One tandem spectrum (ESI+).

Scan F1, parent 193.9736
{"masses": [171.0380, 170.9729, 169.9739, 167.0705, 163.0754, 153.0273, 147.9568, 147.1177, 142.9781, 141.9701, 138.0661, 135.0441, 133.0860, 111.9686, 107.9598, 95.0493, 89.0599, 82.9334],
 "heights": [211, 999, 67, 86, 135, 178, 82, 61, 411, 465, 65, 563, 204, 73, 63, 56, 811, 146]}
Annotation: Reads as inorganic or metal-containing ion. This scan alone may not settle the call. RT = 224 s

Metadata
Acquired on: Q Exactive
This injection: run type: blank
Study: ONR RatStudy
MassIVE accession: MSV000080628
